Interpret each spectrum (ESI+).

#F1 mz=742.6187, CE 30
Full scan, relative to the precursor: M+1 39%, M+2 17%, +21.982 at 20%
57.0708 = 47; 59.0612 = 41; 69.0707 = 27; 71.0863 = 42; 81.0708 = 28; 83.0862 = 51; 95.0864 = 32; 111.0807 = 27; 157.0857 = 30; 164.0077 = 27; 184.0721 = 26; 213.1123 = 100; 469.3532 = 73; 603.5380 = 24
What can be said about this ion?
Tentative composition C43H84NO8+. Observed at 615 s.
Fragment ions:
57.0708 C4H9+
69.0707 C5H9+
71.0863 C5H11+
81.0708 C6H9+
83.0862 C6H11+
95.0864 C7H11+
111.0807 C7H11O+
157.0857 C8H13O3+
213.1123 C11H17O4+
469.3532 C27H49O6+

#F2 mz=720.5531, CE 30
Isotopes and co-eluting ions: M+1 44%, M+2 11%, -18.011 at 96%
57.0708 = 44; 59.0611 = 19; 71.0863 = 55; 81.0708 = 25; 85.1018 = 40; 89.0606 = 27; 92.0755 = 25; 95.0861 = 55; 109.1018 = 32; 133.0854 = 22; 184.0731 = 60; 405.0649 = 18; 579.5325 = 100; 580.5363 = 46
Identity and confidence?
Composition C39H79NO8P+; not identified further. Observed at 615 s.
Fragment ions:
57.0708 C4H9+
71.0863 C5H11+
81.0708 C6H9+
85.1018 C6H13+
95.0861 C7H11+
109.1018 C8H13+
184.0731 C9H12O4+•

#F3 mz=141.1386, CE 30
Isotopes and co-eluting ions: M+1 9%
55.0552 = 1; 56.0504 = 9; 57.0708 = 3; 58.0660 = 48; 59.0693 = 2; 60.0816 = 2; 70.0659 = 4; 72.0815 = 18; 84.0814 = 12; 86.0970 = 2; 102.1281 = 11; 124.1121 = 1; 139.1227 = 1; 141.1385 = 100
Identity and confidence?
Likely formula C8H16N2 ([M+H]+, ion C8H17N2+). Observed at 616 s.
Fragment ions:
56.0504 C3H6N+ loss of C5H11N
57.0708 C4H9+ loss of C4H8N2
58.0660 C3H8N+ loss of C5H9N
70.0659 C4H8N+ loss of C4H9N
72.0815 C4H10N+ loss of C4H7N
84.0814 C5H10N+ loss of C3H7N
86.0970 C5H12N+ loss of C3H5N
102.1281 C6H16N+ loss of C2HN
141.1385 C8H17N2+ (precursor)

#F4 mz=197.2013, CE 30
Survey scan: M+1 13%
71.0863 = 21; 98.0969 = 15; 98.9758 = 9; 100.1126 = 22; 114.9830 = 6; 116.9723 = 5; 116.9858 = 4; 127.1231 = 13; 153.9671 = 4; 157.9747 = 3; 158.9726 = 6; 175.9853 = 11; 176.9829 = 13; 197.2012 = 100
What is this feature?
Tentative composition C12H25N2+. This spectrum alone may not be enough to confirm it. Observed at 616 s.
Fragment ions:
71.0863 C5H11+ loss of C7H14N2
98.0969 C6H12N+ loss of C6H13N
100.1126 C6H14N+ loss of C6H11N
127.1231 C7H15N2+ loss of C5H10
197.2012 C12H25N2+ (precursor)

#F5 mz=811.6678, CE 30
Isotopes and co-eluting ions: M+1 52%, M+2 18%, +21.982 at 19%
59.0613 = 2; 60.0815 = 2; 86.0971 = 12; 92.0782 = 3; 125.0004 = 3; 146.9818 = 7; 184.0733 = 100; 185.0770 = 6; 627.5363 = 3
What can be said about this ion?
Likely the lipid SM 42:3;O2 (C47H91N2O6P, [M+H]+). Observed at 617 s.
Fragment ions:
86.0971 C5H12N+
184.0733 C5H15NO4P+

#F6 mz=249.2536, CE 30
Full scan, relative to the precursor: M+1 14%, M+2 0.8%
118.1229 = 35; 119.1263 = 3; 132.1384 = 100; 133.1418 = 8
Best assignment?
By mass alone: 132.1384 C7H18NO+, 118.1229 C6H16NO+. Observed at 618 s.

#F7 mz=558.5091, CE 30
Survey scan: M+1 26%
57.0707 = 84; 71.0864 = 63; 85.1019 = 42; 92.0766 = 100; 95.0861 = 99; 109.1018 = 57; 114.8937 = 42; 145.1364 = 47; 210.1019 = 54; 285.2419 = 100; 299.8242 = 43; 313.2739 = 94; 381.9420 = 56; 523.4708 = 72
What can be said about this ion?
Composition C33H68NO5+; not identified further. Observed at 618 s.

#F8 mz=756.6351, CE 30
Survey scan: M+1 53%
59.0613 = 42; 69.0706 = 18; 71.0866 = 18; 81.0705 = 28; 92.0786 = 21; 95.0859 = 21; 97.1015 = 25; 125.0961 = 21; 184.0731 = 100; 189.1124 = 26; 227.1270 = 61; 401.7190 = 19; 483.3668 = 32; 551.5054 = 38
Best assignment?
By mass alone: 97.1015 C7H13+, 95.0859 C7H11+, 81.0705 C6H9+, 69.0706 C5H9+. Observed at 619 s.

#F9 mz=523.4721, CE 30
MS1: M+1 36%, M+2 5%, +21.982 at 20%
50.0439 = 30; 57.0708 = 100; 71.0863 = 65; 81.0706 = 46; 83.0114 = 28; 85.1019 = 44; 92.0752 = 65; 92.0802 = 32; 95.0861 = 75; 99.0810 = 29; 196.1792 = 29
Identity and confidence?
Tentative composition C33H63O4+. Observed at 620 s.
Fragment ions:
57.0708 C4H9+
71.0863 C5H11+
81.0706 C6H9+
85.1019 C6H13+
95.0861 C7H11+
99.0810 C6H11O+

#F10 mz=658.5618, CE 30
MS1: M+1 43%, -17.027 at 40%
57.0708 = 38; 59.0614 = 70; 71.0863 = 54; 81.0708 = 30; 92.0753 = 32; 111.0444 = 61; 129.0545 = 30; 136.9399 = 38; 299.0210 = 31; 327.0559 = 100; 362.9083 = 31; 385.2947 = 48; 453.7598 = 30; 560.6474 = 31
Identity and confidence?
Tentative composition C38H76NO7+. Much of the strong signal is not assigned to this ion. Observed at 620 s.

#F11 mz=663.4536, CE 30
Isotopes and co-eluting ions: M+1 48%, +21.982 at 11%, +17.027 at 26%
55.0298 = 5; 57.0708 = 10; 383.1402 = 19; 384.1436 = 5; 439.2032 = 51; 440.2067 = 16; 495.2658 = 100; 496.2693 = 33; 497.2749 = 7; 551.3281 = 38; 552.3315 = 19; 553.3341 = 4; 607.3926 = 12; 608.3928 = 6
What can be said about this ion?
Likely Tris(2,4-di-tert-butylphenyl)phosphate, CC(C)(C)c1ccc(OP(=O)(Oc2ccc(C(C)(C)C)cc2C(C)(C)C)Oc2ccc(C(C)(C)C)cc2C(C)(C)C)c(C(C)(C)C)c1 (C42H63O4P, [M+H]+). Observed at 622 s.

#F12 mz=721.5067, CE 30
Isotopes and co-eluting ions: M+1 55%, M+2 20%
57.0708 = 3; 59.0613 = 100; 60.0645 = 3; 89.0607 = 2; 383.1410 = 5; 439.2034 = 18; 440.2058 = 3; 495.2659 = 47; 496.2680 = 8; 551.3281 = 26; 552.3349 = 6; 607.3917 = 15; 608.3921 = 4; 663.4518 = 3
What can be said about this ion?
Tentative composition C44H70N2O4P+. Another ion of the same compound would help confirm this. Observed at 622 s.

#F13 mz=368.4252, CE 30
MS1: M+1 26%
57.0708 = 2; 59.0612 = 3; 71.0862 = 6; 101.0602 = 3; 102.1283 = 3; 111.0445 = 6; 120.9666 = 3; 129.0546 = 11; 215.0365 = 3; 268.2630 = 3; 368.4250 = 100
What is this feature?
By mass alone: 111.0445 C6H7O2+, 102.1283 C6H16N+, 101.0602 C5H9O2+, 71.0862 C5H11+. Observed at 622 s.

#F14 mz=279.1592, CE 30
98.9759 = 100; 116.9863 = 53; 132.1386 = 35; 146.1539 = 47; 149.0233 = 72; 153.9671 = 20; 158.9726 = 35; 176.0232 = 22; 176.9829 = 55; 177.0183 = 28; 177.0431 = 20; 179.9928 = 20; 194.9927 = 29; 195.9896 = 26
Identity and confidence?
Composition C16H23O4+; not identified further. Much of the strong signal is not assigned to this ion. The spectrum may be mixed. Observed at 622 s.

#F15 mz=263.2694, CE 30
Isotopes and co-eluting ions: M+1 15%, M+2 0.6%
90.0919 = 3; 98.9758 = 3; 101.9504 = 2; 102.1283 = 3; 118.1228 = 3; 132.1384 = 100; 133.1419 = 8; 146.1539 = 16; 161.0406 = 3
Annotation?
Likely formula C7H17NO ([2M+H]+, ion C14H35N2O2+). Class: Organonitrogen compounds. Another ion of the same compound would help confirm this. Observed at 623 s.
Fragment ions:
132.1384 C7H18NO+ loss of C7H17NO
146.1539 C8H20NO+ loss of C6H15NO

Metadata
Organism or sample type: Homo sapiens
MS platform: Thermo Q Exactive Orbitrap
Strain: mobilized peripheral blood CD34+ cells
Material: cultured cells
This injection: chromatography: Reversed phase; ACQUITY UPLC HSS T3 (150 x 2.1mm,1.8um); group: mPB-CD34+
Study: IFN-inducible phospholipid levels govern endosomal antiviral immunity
